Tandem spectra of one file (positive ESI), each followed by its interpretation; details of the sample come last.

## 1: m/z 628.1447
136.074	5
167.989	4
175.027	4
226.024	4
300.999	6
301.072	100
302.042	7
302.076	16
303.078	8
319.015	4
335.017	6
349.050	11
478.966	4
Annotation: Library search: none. Candidate ion formulas, none certain: C33H26NO12+ (score 0.11, explains 95%). Eluted at 2.6 min.

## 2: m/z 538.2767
148.005	100	C4H6NO3S+
393.236	5
411.251	28
412.251	12
500.229	6
518.260	10
520.259	9
536.265	12
Annotation: Likely Taurocholic acid, CC(CCC(=O)NCCS(=O)(=O)O)C1CCC2C3C(O)CC4CC(O)CCC4(C)C3CC(O)C12C or a close isomer (C26H45NO7S, [M+Na]+). (p = 0.71). Eluted at 4.1 min.
Structure candidates for C26H45NO7S [M+Na]+, most likely first: Taurocholic acid, CC(CCC(=O)NCCS(=O)(=O)O)C1CCC2C3C(O)CC4CC(O)CCC4(C)C3CC(O)C12C (0.05); taurohyocholic acid, CC(CCC(=O)NCCS(=O)(=O)O)C1CCC2C3C(O)C(O)C4CC(O)CCC4(C)C3CCC12C (0.05); CC(CCC(=O)NCCS(=O)(=O)O)C1CCC2C3CC(O)C4CC(O)CCC4(C)C3CC(O)C12C (0.05); CC(CCC(=O)NCCS(=O)(=O)O)C1CCC2C3(O)CCC4CC(O)CCC4(C)C3CC(O)C12C (0.04); not listed (0.81)

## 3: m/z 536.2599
126.020	7	C2H8NO3S+
148.004	100	C2H7NNaO3S+
149.011	6
175.986	7	CH6NO7S+
184.079	20	C9H14NOS+
194.116	9
375.225	6
393.245	16
394.134	6
395.204	7
411.183	8
411.250	24
412.252	11
482.491	6
500.234	9
502.247	7
518.248	9
518.287	9
519.255	8
520.278	9
534.263	8
536.256	16
Annotation: Tentative composition C26H43NNaO7S+. Class: Steroids and steroid derivatives. (p = 0.56). Eluted at 4.1 min.

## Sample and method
Source given for the study: animalia
Mass spectrometer: maXis
Preparation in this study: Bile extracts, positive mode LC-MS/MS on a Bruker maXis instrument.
Material: bile
Method: positive mode LC-MS/MS, maXis
Study: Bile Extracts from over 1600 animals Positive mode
